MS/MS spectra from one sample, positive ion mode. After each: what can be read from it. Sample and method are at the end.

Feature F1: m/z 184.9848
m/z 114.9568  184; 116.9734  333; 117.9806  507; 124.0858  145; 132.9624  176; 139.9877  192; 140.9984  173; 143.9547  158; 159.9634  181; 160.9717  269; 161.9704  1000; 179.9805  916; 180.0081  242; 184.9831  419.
Likely inorganic or metal-containing ion. This scan alone may not settle the call. Retention time: 10.0 min.

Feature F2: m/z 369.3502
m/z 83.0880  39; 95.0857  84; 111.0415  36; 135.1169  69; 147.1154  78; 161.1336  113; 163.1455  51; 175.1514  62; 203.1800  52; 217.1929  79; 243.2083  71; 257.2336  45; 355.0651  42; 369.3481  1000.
Ion formula C27H45+; adduct and structure open. Retention time: 9.6 min.

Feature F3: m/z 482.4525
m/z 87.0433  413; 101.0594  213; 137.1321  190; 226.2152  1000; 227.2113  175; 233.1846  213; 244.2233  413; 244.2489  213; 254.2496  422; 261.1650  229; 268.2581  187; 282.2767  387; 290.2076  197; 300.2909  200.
Ion formula C30H60NO3+; adduct and structure open. This scan alone may not settle the call. Retention time: 9.7 min.

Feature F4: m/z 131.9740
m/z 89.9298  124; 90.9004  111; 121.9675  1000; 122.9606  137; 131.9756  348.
Probably not a sample metabolite as such: iron adduct ion, FeC2H6NO2+. This scan alone may not settle the call. Retention time: 10.0 min.

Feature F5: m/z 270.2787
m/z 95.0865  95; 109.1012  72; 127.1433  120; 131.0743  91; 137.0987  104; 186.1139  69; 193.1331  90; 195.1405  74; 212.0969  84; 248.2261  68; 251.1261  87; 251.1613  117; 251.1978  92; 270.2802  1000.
Tentative composition C17H36NO+. This scan alone may not settle the call. Retention time: 9.4 min.

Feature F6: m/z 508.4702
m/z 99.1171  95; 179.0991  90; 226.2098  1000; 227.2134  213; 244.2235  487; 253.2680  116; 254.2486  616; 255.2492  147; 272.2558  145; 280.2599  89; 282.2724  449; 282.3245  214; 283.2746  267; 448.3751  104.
Tentative composition C32H62NO3+. Much of the strong signal is not assigned to this ion. Retention time: 9.8 min.

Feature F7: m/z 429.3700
m/z 127.0941  71; 135.1227  57; 163.1137  92; 164.0830  62; 165.0896  415 "C10H13O2+"; 178.0865  48; 201.1315  48; 205.1227  156 "C13H17O2+"; 206.1320  53; 219.1437  47; 289.1387  42; 297.2249  44; 411.3662  62; 429.3724  1000 "precursor".
Tentative composition C29H49O2+. Retention time: 9.7 min.

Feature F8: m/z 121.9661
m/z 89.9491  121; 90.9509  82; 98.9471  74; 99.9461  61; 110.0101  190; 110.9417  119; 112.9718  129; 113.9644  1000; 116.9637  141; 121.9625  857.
Likely inorganic or metal-containing ion. Retention time: 10.0 min.

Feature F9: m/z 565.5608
m/z 107.0940  100; 155.1061  72 "C9H15O2+"; 278.2729  64; 281.2904  207; 282.2787  1000 "C18H36NO+"; 283.2964  106; 299.3078  212; 300.3098  83; 309.3390  186; 310.3081  531 "C20H40NO+"; 311.3192  197; 327.3347  108 "C20H43N2O+"; 563.3697  76; 565.5664  885 "precursor".
[M+H]+ of C36H72N2O2; probably N-[2-(hexadecanoylamino)ethyl]octadecanamide, CCCCCCCCCCCCCCCCCC(=O)NCCNC(=O)CCCCCCCCCCCCCCC or a near isomer. Class: Fatty Acyls. This scan alone may not settle the call. Retention time: 9.8 min.
Candidates for C36H72N2O2 [M+H]+, with the chance of each: N-[2-(hexadecanoylamino)ethyl]octadecanamide, CCCCCCCCCCCCCCCCCC(=O)NCCNC(=O)CCCCCCCCCCCCCCC, p=71%; none of these, p=29%

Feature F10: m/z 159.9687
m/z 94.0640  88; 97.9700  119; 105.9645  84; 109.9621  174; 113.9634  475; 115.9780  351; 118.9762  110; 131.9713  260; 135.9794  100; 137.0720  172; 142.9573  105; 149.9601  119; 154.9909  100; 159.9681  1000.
Precursor loses CO2 to 115.9780, CH2O2 to 113.9634. Formula: undetermined. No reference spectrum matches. Retention time: 10.0 min.

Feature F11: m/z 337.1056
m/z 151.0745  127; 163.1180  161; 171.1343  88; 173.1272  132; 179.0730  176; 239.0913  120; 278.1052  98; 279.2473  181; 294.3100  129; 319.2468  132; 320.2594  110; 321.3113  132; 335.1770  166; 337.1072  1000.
Tentative composition C18H18NaO5+. This scan alone may not settle the call. Retention time: 9.6 min.

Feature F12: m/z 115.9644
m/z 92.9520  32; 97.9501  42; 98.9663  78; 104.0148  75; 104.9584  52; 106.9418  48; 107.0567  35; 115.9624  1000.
Likely inorganic or metal-containing ion. This scan alone may not settle the call. Retention time: 10.0 min.

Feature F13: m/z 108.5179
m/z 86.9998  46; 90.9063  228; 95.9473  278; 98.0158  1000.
Likely inorganic or metal-containing ion. This scan alone may not settle the call. Retention time: 10.0 min.

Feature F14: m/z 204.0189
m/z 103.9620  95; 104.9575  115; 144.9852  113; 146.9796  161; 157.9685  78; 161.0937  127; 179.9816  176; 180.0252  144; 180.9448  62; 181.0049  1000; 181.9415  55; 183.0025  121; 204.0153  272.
Probably not a sample metabolite as such: iron adduct ion, FeC5H12N2O3+. This scan alone may not settle the call. Retention time: 9.9 min.

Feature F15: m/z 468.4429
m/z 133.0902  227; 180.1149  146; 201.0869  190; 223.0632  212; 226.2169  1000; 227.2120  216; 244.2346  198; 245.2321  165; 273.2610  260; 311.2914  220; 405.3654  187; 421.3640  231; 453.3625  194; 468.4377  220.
Tentative composition C29H58NO3+. This scan alone may not settle the call. Much of the strong signal is not assigned to this ion. Retention time: 9.4 min.

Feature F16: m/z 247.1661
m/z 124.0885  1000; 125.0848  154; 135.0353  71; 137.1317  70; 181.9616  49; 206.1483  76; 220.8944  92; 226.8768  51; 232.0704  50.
Ion formula C12H19N6+; adduct and structure open. This scan alone may not settle the call. Much of the strong signal is not assigned to this ion. Retention time: 10.0 min.

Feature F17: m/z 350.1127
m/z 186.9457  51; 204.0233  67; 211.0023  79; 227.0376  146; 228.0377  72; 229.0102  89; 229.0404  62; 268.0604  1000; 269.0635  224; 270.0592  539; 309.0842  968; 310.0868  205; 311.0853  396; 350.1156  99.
Formula: undetermined. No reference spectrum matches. Retention time: 9.9 min.

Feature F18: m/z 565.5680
m/z 171.0918  74; 266.2762  82; 281.2915  237; 282.2783  767 "C18H36NO+"; 283.2818  98; 299.3076  272 "C18H39N2O+"; 307.1438  87; 309.3254  179 "C20H41N2+"; 310.3105  1000 "C20H40NO+"; 311.3068  245 "C19H39N2O+"; 327.3306  214; 550.5210  118; 563.5424  89; 565.5655  676 "precursor".
Tentative composition C36H73N2O2+. Retention time: 9.8 min.
Candidates for C36H72N2O2 [M+H]+, with the chance of each: N-[2-(hexadecanoylamino)ethyl]octadecanamide, CCCCCCCCCCCCCCCCCC(=O)NCCNC(=O)CCCCCCCCCCCCCCC, p=37%; N-[4-(hexadecanoylamino)butyl]hexadecanamide, CCCCCCCCCCCCCCCC(=O)NCCCCNC(=O)CCCCCCCCCCCCCCC, p=9%; none of these, p=54%

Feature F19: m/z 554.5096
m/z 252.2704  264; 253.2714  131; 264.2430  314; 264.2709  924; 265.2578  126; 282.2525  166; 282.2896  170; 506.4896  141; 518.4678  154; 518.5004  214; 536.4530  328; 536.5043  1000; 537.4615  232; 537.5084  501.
Probably Cer 34:1;O3, C34H67NO4, as [M+H]+. Retention time: 9.6 min.

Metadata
Organism: Homo sapiens
Acquired on: maXis
Preparation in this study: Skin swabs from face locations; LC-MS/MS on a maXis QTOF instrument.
Material: facial skin swab
Treatment: Colgate facial cleanser
Time: day 14, 88 hours after use
Study: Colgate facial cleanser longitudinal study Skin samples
Keywords: Facial cleanser, skin, temporal
